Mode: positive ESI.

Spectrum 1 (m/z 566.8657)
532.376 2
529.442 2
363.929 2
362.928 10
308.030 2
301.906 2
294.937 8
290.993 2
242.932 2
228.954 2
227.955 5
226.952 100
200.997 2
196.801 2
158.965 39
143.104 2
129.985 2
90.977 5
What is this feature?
Likely inorganic or metal-containing ion. (p = 0.80). Eluted at 12.2 min.

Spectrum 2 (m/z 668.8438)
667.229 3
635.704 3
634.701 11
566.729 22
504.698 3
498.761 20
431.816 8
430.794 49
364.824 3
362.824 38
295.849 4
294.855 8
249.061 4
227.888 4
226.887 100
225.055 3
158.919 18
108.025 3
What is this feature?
Likely inorganic or metal-containing ion. This scan alone may not settle the call. (p = 0.56). Eluted at 13.1 min.

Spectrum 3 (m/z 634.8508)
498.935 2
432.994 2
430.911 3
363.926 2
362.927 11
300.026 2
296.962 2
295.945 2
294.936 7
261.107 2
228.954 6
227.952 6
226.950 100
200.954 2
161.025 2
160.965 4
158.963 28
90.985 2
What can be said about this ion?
Likely inorganic or metal-containing ion. (p = 0.80). Eluted at 12.2 min.

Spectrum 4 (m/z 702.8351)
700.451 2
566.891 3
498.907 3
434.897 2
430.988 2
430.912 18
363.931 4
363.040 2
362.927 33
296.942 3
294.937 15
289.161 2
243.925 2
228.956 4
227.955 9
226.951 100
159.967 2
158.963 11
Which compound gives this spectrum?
Likely salt cluster ion: C7H9N2O21Na9K+. (p = 0.57). Eluted at 12.8 min.

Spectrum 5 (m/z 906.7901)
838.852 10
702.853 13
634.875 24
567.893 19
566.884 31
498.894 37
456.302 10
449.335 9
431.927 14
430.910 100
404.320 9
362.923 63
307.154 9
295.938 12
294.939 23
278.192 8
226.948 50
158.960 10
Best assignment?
Likely salt cluster ion: C10H15O27S2Na12+. This scan alone may not settle the call. (p = 0.64). Eluted at 11.4 min.

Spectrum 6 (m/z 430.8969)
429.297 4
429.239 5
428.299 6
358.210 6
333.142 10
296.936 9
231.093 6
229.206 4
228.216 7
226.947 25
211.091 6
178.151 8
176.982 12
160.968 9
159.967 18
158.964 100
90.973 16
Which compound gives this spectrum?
Likely inorganic or metal-containing ion. (p = 0.80). Eluted at 10.5 min.

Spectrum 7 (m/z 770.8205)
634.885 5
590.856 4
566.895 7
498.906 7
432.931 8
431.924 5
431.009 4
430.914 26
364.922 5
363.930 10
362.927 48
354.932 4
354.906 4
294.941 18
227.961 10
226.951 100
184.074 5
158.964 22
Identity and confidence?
Likely salt cluster ion: C8H13O23S2Na10+. (p = 0.84). Eluted at 12.1 min.

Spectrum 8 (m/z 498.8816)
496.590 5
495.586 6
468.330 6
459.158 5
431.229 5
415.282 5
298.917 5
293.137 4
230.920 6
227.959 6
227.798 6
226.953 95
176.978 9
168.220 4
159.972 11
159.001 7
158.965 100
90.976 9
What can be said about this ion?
Likely inorganic or metal-containing ion. (p = 0.80). Eluted at 12.1 min.

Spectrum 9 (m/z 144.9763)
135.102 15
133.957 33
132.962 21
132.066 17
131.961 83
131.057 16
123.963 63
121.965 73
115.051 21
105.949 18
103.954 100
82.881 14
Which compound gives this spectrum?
Likely inorganic or metal-containing ion. (p = 0.80). Eluted at 12.5 min.

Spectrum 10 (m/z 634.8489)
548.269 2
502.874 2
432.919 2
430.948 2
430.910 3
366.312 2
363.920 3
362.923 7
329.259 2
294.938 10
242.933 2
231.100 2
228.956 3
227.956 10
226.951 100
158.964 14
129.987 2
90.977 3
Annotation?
Likely inorganic or metal-containing ion. (p = 0.80). Eluted at 11.7 min.

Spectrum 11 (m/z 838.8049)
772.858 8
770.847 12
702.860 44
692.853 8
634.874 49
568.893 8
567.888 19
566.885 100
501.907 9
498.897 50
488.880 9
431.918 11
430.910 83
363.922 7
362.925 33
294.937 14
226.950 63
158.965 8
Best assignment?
Likely salt cluster ion: C9H11N2O25Na11K+. (p = 0.71). Eluted at 12.5 min.

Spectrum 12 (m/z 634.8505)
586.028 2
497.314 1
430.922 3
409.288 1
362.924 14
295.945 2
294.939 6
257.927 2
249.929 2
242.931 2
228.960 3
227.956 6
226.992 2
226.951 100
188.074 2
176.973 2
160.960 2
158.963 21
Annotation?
Likely inorganic or metal-containing ion. (p = 0.80). Eluted at 12.8 min.

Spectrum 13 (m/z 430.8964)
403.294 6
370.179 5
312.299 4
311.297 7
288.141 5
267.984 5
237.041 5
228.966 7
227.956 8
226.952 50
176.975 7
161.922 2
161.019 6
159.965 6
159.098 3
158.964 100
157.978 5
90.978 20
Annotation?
Likely inorganic or metal-containing ion. (p = 0.80). Eluted at 12.7 min.

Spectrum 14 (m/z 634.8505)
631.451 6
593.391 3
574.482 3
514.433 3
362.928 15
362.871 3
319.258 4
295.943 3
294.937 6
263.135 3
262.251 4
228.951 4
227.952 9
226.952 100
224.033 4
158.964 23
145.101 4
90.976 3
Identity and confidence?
Likely inorganic or metal-containing ion. (p = 0.80). Eluted at 11.1 min.

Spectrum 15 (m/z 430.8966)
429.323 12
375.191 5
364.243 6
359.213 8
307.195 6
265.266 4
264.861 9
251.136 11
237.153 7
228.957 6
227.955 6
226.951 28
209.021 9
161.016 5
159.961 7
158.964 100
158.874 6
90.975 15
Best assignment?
Likely inorganic or metal-containing ion. (p = 0.80). Eluted at 11.0 min.

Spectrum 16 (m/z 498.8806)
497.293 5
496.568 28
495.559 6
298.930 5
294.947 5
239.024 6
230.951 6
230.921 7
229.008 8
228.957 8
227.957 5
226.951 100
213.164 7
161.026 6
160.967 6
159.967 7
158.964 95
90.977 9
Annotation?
Likely inorganic or metal-containing ion. (p = 0.80). Eluted at 11.0 min.

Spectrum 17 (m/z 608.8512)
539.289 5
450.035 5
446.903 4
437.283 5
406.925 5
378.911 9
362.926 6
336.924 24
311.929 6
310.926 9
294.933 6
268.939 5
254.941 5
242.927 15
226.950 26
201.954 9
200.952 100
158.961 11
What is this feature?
Likely inorganic or metal-containing ion. This scan alone may not settle the call. (p = 0.77). Eluted at 13.2 min.

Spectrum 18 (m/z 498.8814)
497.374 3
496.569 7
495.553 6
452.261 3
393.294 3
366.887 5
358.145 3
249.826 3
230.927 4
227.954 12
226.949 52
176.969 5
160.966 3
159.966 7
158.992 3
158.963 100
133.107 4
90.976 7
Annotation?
Likely inorganic or metal-containing ion. (p = 0.80). Eluted at 11.6 min.

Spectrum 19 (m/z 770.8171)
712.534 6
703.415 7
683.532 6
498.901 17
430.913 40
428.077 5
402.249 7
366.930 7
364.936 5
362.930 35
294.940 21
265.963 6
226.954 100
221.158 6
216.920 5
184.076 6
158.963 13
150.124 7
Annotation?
Likely salt cluster ion: C9H11O22PNa10K+. (p = 0.65). Eluted at 10.5 min.

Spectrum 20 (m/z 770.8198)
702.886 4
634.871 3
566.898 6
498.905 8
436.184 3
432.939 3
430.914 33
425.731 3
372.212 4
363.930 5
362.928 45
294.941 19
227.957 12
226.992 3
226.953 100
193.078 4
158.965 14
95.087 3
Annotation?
Likely salt cluster ion: C8H13O23S2Na10+. (p = 0.84). Eluted at 12.7 min.

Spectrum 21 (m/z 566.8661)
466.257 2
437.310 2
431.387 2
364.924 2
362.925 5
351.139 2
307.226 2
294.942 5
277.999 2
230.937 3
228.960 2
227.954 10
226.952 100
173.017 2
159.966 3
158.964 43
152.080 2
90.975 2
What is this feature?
Likely inorganic or metal-containing ion. (p = 0.80). Eluted at 12.8 min.

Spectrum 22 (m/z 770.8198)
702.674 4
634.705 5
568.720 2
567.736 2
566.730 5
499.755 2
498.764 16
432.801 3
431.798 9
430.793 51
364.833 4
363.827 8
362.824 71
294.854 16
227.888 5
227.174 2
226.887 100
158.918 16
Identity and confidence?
Likely salt cluster ion: C8H13O23S2Na10+. This scan alone may not settle the call. (p = 0.60). Eluted at 13.1 min.

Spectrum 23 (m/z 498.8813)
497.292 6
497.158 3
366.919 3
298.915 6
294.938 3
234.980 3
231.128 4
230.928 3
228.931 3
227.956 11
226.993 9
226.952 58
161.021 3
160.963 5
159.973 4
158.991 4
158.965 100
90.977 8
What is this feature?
Likely inorganic or metal-containing ion. (p = 0.80). Eluted at 12.7 min.

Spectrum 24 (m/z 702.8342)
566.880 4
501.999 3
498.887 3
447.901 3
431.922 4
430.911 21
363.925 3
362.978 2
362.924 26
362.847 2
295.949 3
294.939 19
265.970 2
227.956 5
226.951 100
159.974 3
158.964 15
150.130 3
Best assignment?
Likely salt cluster ion: C7H12O21S2Na9+. (p = 0.50). Eluted at 11.8 min.

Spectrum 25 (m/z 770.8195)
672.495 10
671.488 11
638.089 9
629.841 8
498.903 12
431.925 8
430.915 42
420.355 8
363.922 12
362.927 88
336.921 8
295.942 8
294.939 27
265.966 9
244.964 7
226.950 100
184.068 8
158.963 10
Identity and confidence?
Likely salt cluster ion: C8H13O23S2Na10+. This scan alone may not settle the call. (p = 0.80). Eluted at 11.0 min.

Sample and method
Organism: Acropora yongei
Acquired on: maXis
Study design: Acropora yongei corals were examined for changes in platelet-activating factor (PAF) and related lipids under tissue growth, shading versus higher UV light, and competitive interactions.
Material: coral tissue extract
Method: C18 UPLC, positive ESI, maXis Q-TOF
Extract: 70% methanol
Dataset: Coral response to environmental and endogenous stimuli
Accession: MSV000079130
